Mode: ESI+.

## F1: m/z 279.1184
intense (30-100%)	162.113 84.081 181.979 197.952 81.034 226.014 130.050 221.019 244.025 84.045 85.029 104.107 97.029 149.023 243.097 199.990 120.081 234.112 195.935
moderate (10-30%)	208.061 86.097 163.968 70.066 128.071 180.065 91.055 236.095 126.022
Low-mass fragments fit 130.050 C5H8NO3+, 120.081 C8H10N+, 104.107 C5H14NO+, 97.029 C5H5O2+, 91.055 C7H7+, 86.097 C5H12N+, 85.029 C4H5O2+, 84.081 C5H10N+, 84.045 C4H6NO+, 81.034 C5H5O+, 70.066 C4H8N+. RT = 0.7 min

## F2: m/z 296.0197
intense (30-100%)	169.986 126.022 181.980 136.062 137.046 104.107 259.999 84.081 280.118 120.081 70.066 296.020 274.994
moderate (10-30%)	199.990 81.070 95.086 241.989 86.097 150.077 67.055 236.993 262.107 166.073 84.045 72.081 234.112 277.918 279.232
Losses from the precursor: 2 H2O to 259.999, 3 H2O to 241.989. Low-mass fragments fit 95.086 C7H11+, 86.097 C5H12N+, 84.081 C5H10N+, 84.045 C4H6NO+, 81.070 C6H9+, 72.081 C4H10N+, 70.066 C4H8N+, 67.055 C5H7+. Candidate ion formulas, none certain: C10H11NNaO6S+ (67% of fragment height). RT = 0.7 min

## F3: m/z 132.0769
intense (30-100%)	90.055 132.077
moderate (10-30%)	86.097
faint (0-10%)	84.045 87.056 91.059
Likely Creatine, CN(CC(=O)O)C(=N)N (C4H9N3O2, [M+H]+). Class: Carboxylic acids and derivatives. Confidence 0.89. RT = 0.8 min.
Peak assignments: m/z 132.077 C4H10N3O2+ precursor; m/z 90.055 C3H8NO2+ (loss of CH2N2)
Chance of each structure for C4H9N3O2 [M+H]+: 0.89 Creatine, CN(CC(=O)O)C(=N)N; 0.11 none of these

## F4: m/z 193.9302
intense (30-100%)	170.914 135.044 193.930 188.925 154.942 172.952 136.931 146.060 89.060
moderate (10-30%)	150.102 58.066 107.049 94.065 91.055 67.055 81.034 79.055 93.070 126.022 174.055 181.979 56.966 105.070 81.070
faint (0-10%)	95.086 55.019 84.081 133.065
Reads as iron adduct ion (FeC3H5NO3Cl+). A better scan would help confirm this. Confidence 0.80. RT = 0.6 min

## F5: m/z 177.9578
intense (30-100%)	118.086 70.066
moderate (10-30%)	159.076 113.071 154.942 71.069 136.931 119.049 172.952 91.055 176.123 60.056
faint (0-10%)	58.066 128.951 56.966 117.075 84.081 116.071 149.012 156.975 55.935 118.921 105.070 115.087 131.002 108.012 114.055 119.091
Unassigned. RT = 0.7 min

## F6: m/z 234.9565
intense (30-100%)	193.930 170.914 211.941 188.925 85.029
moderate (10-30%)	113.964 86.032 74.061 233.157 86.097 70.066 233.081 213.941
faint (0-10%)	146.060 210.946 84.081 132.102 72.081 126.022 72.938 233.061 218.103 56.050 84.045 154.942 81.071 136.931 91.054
Likely inorganic or metal-containing ion. Confidence 0.80. RT = 0.6 min

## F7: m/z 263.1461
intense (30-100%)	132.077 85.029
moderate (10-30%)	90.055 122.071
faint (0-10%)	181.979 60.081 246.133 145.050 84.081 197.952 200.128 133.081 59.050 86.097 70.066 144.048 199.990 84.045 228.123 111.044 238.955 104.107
Likely Creatine, CN(CC(=O)O)C(=N)N (C4H9N3O2, [2M+H]+). This ion alone may not settle the call. Confidence 0.73. RT = 0.6 min.
Peak assignments: m/z 132.077 C4H10N3O2+ (loss of C4H9N3O2); m/z 122.071 C6H8N3+ (loss of C2H11N3O4); m/z 90.055 C3H8NO2+ (loss of C5H11N5O2); m/z 86.097 C5H12N+ (loss of C3H7N5O4); m/z 85.029 C4H5O2+ (loss of C4H14N6O2); m/z 84.081 C5H10N+ (loss of C3H9N5O4); m/z 70.066 C4H8N+ (loss of C4H11N5O4); m/z 60.081 C3H10N+; m/z 59.050 C3H7O+

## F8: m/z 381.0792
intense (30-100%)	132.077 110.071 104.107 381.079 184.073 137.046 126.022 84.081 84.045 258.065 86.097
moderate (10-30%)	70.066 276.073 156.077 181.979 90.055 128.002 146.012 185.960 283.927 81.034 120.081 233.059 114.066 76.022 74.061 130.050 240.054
Low-mass fragments fit 156.077 C6H10N3O2+, 130.050 C5H8NO3+, 120.081 C8H10N+, 114.066 C4H8N3O+, 110.071 C5H8N3+, 104.107 C5H14NO+, 90.055 C3H8NO2+, 86.097 C5H12N+, 84.081 C5H10N+, 84.045 C4H6NO+, 81.034 C5H5O+, 74.061 C3H8NO+, 70.066 C4H8N+. RT = 0.7 min

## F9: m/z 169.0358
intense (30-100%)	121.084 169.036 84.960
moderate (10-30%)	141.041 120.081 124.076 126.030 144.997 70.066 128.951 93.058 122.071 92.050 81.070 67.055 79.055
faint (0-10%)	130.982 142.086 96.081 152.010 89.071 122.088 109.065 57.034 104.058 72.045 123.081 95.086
The ion is C5H5N4O3+. Much of the strong signal is not assigned to this ion. RT = 0.8 min

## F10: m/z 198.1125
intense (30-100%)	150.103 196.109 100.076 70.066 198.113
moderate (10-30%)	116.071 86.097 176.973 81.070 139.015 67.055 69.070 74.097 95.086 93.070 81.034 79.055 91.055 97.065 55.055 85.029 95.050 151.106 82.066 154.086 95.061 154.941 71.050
Ion formula probably C10H16NO3+. Confidence 0.87. RT = 0.6 min.
Peak assignments: m/z 198.113 C10H16NO3+ precursor; m/z 154.086 C8H12NO2+ (loss of C2H4O); m/z 97.065 C6H9O+ (loss of C4H7NO2); m/z 95.086 C7H11+ (loss of C3H5NO3); m/z 95.050 C6H7O+ (loss of C4H9NO2); m/z 93.070 C7H9+ (loss of C3H7NO3); m/z 91.055 C7H7+ (loss of C3H9NO3); m/z 85.029 C4H5O2+ (loss of C6H11NO); m/z 81.070 C6H9+ (loss of C4H7NO3); m/z 81.034 C5H5O+ (loss of C5H11NO2); m/z 79.055 C6H7+ (loss of C4H9NO3); m/z 71.050 C4H7O+ (loss of C6H9NO2); m/z 69.070 C5H9+ (loss of C5H7NO3); m/z 67.055 C5H7+ (loss of C5H9NO3); m/z 55.055 C4H7+ (loss of C6H9NO3)

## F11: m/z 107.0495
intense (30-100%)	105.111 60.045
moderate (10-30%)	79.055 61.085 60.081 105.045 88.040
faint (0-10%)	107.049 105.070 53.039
Ion formula probably C7H7O+. May be an in-source fragment. Much of the strong signal is not assigned to this ion. RT = 0.6 min

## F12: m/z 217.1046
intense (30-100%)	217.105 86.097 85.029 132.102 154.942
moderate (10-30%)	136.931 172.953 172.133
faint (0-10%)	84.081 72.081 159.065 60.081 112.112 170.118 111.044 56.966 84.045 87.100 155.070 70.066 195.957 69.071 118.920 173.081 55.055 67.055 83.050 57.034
Low-mass fragments fit 112.112 C7H14N+, 86.097 C5H12N+, 84.081 C5H10N+, 84.045 C4H6NO+, 72.081 C4H10N+. RT = 0.7 min

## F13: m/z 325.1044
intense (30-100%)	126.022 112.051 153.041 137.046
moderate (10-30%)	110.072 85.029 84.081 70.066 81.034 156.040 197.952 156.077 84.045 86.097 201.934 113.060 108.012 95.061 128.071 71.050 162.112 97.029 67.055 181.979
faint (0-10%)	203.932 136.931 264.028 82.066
Low-mass fragments fit 156.077 C6H10N3O2+, 112.051 C4H6N3O+, 110.072 C5H8N3+, 97.029 C5H5O2+, 95.061 C5H7N2+, 86.097 C5H12N+, 85.029 C4H5O2+, 84.081 C5H10N+, 84.045 C4H6NO+, 82.066 C5H8N+, 81.034 C5H5O+, 71.050 C4H7O+, 70.066 C4H8N+, 67.055 C5H7+. Candidate ion formulas, none certain: C15H13N6O3+ (89% of fragment height). RT = 0.6 min

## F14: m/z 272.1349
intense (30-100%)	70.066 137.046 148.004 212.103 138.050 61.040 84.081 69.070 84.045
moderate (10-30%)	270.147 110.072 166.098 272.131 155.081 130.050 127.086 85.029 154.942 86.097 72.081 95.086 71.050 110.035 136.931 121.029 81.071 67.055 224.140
Low-mass fragments fit 166.098 C8H12N3O+, 110.072 C5H8N3+, 110.035 C4H4N3O+, 72.081 C4H10N+, 71.050 C4H7O+, 70.066 C4H8N+, 69.070 C5H9+, 67.055 C5H7+. RT = 0.6 min

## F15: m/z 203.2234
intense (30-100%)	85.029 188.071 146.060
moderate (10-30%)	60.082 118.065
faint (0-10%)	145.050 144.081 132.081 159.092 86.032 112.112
The ion is C10H27N4+. Much of the strong signal is not assigned to this ion. RT = 0.7 min

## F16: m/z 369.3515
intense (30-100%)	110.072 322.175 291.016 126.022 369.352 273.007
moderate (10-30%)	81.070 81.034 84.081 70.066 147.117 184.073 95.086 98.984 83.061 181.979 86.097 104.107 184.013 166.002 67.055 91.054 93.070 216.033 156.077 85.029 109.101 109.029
Low-mass fragments fit 156.077 C6H10N3O2+, 147.117 C11H15+, 110.072 C5H8N3+, 109.101 C8H13+, 104.107 C5H14NO+, 95.086 C7H11+, 93.070 C7H9+, 91.054 C7H7+, 86.097 C5H12N+, 85.029 C4H5O2+, 84.081 C5H10N+, 83.061 C4H7N2+, 81.070 C6H9+, 81.034 C5H5O+, 70.066 C4H8N+, 67.055 C5H7+. RT = 0.7 min

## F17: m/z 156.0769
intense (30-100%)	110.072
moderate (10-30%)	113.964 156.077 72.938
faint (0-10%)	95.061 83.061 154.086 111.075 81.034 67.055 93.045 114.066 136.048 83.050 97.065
Likely histidine, NC(Cc1c[nH]cn1)C(=O)O (C6H9N3O2, [M+H]+). Class: Carboxylic acids and derivatives. Confidence 0.87. RT = 0.6 min.
Peak assignments: m/z 156.077 C6H10N3O2+ precursor; m/z 114.066 C4H8N3O+ (loss of C2H2O); m/z 110.072 C5H8N3+ histidine immonium; m/z 95.061 C5H7N2+ (loss of CH3NO2); m/z 93.045 C5H5N2+ (loss of CH5NO2); m/z 83.061 C4H7N2+ from *Cc1c[nH]cn1; m/z 81.034 C5H5O+ (loss of CH5N3O); m/z 67.055 C5H7+ (loss of CH3N3O2)
Chance of each structure for C6H9N3O2 [M+H]+: 0.87 histidine, NC(Cc1c[nH]cn1)C(=O)O; 0.13 none of these

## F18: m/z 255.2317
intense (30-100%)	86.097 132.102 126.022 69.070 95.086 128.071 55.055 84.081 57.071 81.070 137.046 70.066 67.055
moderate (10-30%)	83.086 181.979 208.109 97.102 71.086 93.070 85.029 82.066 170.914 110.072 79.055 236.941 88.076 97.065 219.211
Losses from the precursor: 2 H2O to 219.211. Low-mass fragments fit 97.102 C7H13+, 97.065 C6H9O+, 95.086 C7H11+, 85.029 C4H5O2+, 83.086 C6H11+, 81.070 C6H9+, 71.086 C5H11+, 69.070 C5H9+, 67.055 C5H7+, 57.071 C4H9+, 55.055 C4H7+. RT = 0.6 min

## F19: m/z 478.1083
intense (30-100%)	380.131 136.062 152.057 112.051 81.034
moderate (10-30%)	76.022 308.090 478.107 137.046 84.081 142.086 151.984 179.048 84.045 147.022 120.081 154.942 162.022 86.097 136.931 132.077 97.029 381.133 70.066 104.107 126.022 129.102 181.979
Low-mass fragments fit 120.081 C8H10N+, 112.051 C4H6N3O+, 104.107 C5H14NO+, 97.029 C5H5O2+, 86.097 C5H12N+, 84.081 C5H10N+, 84.045 C4H6NO+, 81.034 C5H5O+, 70.066 C4H8N+. RT = 0.6 min

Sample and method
Organism: Mus musculus
Instrument: Q Exactive
Run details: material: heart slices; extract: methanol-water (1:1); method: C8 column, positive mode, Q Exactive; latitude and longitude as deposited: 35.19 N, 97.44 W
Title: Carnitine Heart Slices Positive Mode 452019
